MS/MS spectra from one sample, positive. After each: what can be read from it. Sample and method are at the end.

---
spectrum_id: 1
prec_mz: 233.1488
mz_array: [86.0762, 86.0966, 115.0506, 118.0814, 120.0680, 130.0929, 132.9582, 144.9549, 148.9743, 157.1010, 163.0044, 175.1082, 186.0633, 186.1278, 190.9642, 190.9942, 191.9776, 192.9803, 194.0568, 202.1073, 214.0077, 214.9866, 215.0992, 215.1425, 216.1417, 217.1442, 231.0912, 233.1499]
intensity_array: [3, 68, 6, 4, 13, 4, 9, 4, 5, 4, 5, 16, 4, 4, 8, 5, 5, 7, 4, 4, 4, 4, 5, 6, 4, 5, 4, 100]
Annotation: Likely formula C10H20N2O4 ([M+H]+, ion C10H21N2O4+). Class: Carboxylic acids and derivatives. Retention time: 43 s.
Candidates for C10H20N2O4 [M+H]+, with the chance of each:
  CCC(C)C(N)C(=O)NC(CCO)C(=O)O (in silico): 8%
  Ile-Thr, CCC(C)C(N)C(=O)NC(C(=O)O)C(C)O: 5%
  not listed: 87%
Peaks:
  233.1499 C10H21N2O4+ (precursor)
  202.1073 C9H16NO4+
  175.1082 C7H15N2O3+
  120.0680 C7H8N2+•
  115.0506 C4H7N2O2+
  86.0966 C5H12N+

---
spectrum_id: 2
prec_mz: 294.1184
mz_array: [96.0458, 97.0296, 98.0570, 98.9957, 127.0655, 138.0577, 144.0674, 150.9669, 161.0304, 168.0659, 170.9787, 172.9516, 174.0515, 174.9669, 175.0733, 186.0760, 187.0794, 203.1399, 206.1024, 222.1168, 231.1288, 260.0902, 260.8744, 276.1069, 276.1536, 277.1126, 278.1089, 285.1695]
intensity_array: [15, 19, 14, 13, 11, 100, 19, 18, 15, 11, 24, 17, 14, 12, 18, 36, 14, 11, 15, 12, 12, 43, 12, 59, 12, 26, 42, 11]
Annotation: The ion is C11H20NO8+. Some main peaks are unassigned, so the spectrum may be mixed. Retention time: 43 s.

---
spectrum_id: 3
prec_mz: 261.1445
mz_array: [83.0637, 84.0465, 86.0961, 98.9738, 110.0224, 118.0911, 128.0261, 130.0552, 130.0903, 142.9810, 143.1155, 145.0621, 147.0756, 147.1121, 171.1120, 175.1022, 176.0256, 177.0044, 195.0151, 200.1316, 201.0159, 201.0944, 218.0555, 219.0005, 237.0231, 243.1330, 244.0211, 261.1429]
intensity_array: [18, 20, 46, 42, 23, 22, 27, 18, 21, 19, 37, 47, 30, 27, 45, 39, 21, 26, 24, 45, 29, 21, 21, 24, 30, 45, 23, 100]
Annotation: The ion is C11H21N2O5+. A better scan would help confirm this. Some main peaks are unassigned, so the spectrum may be mixed. Retention time: 43 s.

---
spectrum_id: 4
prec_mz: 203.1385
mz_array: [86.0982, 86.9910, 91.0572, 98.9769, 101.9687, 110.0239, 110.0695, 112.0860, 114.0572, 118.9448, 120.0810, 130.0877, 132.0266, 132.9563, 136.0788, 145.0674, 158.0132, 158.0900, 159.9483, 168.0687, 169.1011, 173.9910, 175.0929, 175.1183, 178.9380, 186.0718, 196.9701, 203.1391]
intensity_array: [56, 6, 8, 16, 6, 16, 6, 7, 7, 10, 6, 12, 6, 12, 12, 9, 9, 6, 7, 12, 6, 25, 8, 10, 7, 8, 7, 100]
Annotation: The ion is C9H19N2O3+. A better scan would help confirm this. Retention time: 45 s.

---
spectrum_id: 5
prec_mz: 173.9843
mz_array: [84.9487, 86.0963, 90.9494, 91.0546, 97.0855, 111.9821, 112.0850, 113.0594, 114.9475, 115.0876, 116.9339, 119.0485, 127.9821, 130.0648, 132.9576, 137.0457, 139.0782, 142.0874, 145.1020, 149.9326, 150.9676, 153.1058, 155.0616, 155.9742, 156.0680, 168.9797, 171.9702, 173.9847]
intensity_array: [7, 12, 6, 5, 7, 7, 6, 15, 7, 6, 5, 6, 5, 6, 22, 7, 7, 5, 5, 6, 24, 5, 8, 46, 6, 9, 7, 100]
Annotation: Ion formula probably C3H3ClFN3NaO+. A better scan would help confirm this. Retention time: 48 s.

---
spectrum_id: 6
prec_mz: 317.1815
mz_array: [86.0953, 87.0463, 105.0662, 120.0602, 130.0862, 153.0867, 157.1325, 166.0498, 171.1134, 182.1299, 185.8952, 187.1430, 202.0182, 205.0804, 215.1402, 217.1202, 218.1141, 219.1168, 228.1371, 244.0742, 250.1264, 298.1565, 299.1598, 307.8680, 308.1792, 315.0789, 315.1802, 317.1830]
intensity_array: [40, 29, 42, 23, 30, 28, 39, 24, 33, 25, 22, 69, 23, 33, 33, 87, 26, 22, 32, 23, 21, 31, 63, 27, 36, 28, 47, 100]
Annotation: Ion formula probably C13H25N4O5+. The call may need more than this one scan. Retention time: 49 s.

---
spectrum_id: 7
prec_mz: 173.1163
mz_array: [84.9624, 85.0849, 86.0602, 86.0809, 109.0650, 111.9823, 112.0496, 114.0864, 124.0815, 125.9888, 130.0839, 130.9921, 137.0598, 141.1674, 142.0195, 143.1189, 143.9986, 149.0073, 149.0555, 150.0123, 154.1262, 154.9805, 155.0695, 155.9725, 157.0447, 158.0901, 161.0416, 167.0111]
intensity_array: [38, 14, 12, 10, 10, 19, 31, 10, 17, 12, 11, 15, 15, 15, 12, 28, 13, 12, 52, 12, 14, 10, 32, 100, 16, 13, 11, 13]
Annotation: Ion formula probably C9H17O3+. May be an in-source fragment. Some main peaks are unassigned, so the spectrum may be mixed. Retention time: 49 s.

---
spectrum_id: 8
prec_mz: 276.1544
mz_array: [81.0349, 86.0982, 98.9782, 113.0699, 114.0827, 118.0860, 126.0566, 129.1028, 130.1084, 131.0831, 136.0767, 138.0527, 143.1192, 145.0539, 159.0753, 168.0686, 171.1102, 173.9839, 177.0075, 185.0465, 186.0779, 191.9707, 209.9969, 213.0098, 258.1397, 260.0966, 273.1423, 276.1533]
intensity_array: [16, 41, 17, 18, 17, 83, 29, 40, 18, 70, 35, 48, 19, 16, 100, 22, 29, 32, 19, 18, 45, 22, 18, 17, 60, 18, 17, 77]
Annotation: Fragments with one fitting formula: 129.1028 C6H13N2O+, 118.0860 C5H12NO2+. No formula scored well. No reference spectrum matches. Retention time: 46 s.

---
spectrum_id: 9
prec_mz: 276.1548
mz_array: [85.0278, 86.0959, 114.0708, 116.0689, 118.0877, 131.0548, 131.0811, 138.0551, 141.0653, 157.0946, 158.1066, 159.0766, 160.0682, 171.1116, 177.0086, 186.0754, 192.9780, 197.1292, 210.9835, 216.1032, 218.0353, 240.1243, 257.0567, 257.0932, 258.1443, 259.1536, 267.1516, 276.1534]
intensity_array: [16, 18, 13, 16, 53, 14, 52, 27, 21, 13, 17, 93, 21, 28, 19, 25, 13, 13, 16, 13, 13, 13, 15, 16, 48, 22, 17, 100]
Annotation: Losses from the precursor: H2O to 258.1443. Fragments with one fitting formula: 159.0766 C6H11N2O3+, 141.0653 C6H9N2O2+, 131.0811 C5H11N2O2+, 86.0959 C5H12N+, 85.0278 C4H5O2+. No formula scored well. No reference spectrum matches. Retention time: 47 s.

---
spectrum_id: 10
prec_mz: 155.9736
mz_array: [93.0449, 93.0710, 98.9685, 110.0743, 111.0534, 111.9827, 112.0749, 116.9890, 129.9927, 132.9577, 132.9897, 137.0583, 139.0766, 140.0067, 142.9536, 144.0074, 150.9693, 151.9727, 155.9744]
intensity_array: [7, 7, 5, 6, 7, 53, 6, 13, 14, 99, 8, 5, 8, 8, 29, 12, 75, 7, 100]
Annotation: Likely inorganic or metal-containing ion. Retention time: 48 s.

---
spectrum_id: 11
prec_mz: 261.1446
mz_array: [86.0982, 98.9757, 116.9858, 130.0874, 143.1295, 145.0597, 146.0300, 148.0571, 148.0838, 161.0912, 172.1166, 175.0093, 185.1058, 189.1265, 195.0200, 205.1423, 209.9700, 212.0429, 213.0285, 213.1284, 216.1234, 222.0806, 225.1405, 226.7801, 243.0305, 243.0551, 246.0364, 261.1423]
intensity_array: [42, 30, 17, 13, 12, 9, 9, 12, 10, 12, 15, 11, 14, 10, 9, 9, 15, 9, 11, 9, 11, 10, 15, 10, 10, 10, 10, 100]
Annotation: Losses from the precursor: CH3NO to 216.1234. No formula scored well. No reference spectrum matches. Retention time: 47 s.

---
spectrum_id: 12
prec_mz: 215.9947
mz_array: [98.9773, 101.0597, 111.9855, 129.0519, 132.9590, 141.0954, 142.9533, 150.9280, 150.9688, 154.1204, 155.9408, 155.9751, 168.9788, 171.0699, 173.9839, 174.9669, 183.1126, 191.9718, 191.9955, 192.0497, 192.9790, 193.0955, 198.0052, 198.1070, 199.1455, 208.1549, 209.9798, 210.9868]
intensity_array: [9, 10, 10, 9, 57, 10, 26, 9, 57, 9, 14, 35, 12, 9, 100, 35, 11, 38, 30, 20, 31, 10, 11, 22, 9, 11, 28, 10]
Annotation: Likely inorganic or metal-containing ion. Retention time: 49 s.

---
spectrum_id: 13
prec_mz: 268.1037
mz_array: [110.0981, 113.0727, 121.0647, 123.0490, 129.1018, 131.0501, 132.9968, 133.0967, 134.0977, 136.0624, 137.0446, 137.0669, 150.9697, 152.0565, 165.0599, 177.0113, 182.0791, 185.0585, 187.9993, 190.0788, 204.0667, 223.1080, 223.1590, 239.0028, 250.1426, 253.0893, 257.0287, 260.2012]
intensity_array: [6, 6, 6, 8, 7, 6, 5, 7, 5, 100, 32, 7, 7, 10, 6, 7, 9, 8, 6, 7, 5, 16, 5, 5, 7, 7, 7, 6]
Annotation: Ion formula probably C10H14N5O4+. Retention time: 50 s.
Candidates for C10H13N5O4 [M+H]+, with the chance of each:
  Adenosine, Nc1ncnc2c1ncn2C1OC(CO)C(O)C1O: 26%
  2-(hydroxymethyl)-5-(2-imino-1H-purin-9-yl)oxolane-3,4-diol, N=c1nc2c(c[nH]1)ncn2C1OC(CO)C(O)C1O: 5%
  2-(6-aminopurin-9-yl)oxane-3,4,5-triol, Nc1ncnc2c1ncn2C1OCC(O)C(O)C1O: 4%
  not listed: 65%
Peaks:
  152.0565 C5H6N5O+
  136.0624 C5H6N5+

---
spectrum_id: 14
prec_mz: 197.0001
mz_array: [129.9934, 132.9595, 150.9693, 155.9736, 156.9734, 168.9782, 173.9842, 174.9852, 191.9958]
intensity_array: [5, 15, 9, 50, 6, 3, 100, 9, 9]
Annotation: Likely inorganic or metal-containing ion. Retention time: 45 s.

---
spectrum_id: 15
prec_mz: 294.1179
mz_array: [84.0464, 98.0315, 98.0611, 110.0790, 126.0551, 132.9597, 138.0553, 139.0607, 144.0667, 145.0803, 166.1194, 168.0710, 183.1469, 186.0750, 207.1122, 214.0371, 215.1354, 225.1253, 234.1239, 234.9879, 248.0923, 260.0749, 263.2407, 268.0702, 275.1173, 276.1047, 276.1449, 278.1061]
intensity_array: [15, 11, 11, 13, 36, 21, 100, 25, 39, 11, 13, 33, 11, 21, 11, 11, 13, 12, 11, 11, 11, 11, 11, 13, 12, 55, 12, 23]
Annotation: [M+H]+ of C11H19NO8; best candidate, uncertain: N-Acetylmuramic Acid, CC(=O)NC1C(O)OC(CO)C(O)C1OC(C)C(=O)O. Retention time: 44 s.

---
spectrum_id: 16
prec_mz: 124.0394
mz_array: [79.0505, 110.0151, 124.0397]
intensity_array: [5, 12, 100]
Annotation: Ion formula probably C6H6NO2+. A better scan would help confirm this. Retention time: 42 s.

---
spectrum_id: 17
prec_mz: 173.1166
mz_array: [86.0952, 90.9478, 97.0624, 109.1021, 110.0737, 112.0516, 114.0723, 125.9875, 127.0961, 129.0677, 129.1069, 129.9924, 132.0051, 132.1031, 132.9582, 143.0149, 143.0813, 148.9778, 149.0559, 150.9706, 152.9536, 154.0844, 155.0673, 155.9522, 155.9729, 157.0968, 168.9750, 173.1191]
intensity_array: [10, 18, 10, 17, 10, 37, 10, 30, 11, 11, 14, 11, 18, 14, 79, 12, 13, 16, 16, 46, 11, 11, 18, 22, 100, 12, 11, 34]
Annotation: Fragments with one fitting formula: 143.0813 C6H11N2O2+. No formula scored well. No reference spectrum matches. Retention time: 48 s.

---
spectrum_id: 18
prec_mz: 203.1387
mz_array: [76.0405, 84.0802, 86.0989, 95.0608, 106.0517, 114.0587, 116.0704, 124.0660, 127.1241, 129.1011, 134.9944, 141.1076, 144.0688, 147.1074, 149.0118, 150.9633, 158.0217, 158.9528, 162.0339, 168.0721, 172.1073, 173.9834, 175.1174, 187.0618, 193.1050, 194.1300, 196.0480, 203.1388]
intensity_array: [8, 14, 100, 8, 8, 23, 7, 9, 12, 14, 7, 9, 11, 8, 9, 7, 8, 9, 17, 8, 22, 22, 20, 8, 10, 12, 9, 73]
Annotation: The ion is C9H19N2O3+. A better scan would help confirm this. Some main peaks are unassigned, so the spectrum may be mixed. Retention time: 44 s.

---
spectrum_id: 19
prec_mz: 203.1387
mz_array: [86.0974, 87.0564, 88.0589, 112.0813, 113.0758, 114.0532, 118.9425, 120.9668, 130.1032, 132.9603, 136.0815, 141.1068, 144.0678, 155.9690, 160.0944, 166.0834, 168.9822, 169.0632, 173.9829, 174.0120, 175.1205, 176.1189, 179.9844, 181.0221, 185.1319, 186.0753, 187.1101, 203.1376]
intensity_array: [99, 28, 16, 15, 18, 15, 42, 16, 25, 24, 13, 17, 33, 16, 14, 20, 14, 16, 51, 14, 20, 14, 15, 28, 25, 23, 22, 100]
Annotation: The ion is C9H19N2O3+. A better scan would help confirm this. Some main peaks are unassigned, so the spectrum may be mixed. Retention time: 43 s.

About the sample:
Species: Mus musculus
Instrument: maXis
Sample metadata: genotype: Iga knockout; treatment: high-fat diet; strain: C57Bl/6; time: 6 months; method: reverse phase C18, ESI positive, maXis Impact HD; extract: ethanol-water (9:1); antibiotics: none; health: NASH, obesity, no IgA; material: feces
Study: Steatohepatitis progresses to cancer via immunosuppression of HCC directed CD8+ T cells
